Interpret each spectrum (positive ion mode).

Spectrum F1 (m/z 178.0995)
178.099 [100] = precursor
97.101 [67] = C7H13+
83.086 [49] = C6H11+
125.096 [33]
100.112 [11] = C6H14N+
86.060 [10] = C4H8NO+
107.086 [10]
142.123 [9] = C8H16NO+
100.076 [7] = C5H10NO+
81.070 [5] = C6H9+
79.054 [4] = C6H7+
83.049 [3] = C5H7O+
124.112 [3]
88.076 [2]
What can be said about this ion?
Tentatively 8-chlorooctanamide, NC(=O)CCCCCCCCl (C8H16ClNO, [M+H]+). Class: Fatty Acyls. RT 6.7 min.
Structure candidates for C8H16ClNO [M+H]+, most likely first: 64% 8-chlorooctanamide, NC(=O)CCCCCCCCl | 36% not listed

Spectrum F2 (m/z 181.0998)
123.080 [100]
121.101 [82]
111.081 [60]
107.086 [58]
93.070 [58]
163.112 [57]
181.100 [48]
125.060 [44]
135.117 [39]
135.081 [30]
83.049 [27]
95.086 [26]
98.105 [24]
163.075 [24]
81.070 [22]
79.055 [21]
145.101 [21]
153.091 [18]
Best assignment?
By mass alone: 145.101 C11H13+, 107.086 C8H11+, 93.070 C7H9+, 81.070 C6H9+, 79.055 C6H7+. RT 6.7 min.

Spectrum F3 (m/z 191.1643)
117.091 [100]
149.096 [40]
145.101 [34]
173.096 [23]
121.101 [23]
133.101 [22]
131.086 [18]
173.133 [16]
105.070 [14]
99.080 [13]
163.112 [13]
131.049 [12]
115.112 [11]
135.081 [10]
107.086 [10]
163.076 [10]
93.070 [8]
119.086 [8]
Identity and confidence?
Likely formula C10H22O3 ([M+H]+, ion C10H23O3+). RT 6.7 min.

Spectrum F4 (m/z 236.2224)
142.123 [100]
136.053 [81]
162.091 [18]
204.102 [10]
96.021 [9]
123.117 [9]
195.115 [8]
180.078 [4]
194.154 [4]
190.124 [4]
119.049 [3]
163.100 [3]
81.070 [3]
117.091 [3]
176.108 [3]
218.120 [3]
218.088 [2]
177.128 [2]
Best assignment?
Unknown. RT 6.7 min.

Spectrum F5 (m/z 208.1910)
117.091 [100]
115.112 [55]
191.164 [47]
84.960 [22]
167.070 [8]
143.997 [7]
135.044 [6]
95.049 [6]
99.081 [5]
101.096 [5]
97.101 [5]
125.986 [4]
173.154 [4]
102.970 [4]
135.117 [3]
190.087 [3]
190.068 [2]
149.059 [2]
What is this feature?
Likely formula C10H22O3 ([M+NH4]+, ion C10H26NO3+). Some main peaks are unassigned, so the spectrum may be mixed. RT 6.8 min.

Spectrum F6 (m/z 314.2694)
314.270 [100] = precursor
296.259 [56] = C18H34NO2+
279.160 [11]
279.124 [11]
278.248 [7] = C18H32NO+
297.134 [7]
219.102 [6]
297.171 [6]
95.086 [6] = C7H11+
81.070 [5] = C6H9+
107.086 [5] = C8H11+
99.044 [5] = C5H7O2+
251.129 [5]
247.133 [5]
91.054 [5] = C7H7+
261.149 [5]
265.107 [5]
233.153 [5]
What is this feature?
Likely formula C18H35NO3 ([M+H]+, ion C18H36NO3+). RT 6.8 min.

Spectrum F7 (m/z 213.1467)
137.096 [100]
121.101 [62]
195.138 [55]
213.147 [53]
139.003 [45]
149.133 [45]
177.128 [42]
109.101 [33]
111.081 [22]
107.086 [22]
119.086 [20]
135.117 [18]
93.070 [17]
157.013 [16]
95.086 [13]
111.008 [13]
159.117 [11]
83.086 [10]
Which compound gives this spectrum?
By mass alone: 149.133 C11H17+, 137.096 C9H13O+, 135.117 C10H15+, 121.101 C9H13+, 111.081 C7H11O+, 109.101 C8H13+, 107.086 C8H11+, 95.086 C7H11+, 93.070 C7H9+. RT 6.8 min.

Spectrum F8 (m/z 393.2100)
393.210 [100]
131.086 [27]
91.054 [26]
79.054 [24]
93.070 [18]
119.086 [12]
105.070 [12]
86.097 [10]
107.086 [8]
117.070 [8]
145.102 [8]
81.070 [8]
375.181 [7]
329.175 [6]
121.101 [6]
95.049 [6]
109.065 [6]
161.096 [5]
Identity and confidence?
By mass alone: 145.102 C11H13+, 131.086 C10H11+, 121.101 C9H13+, 119.086 C9H11+, 117.070 C9H9+, 109.065 C7H9O+, 107.086 C8H11+, 105.070 C8H9+, 95.049 C6H7O+, 93.070 C7H9+, 91.054 C7H7+, 86.097 C5H12N+, 81.070 C6H9+, 79.054 C6H7+. RT 6.8 min.

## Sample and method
Source given for the study: environmental samples
Instrument: Q Exactive
Preparation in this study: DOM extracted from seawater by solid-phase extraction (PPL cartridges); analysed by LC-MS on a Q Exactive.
Sample metadata: material: coral reef seawater dissolved organic matter; setting: coral reef; method: Q Exactive LC-MS; extract: solid-phase extraction (PPL)
Data set: DOM - Curacao Coral Reef
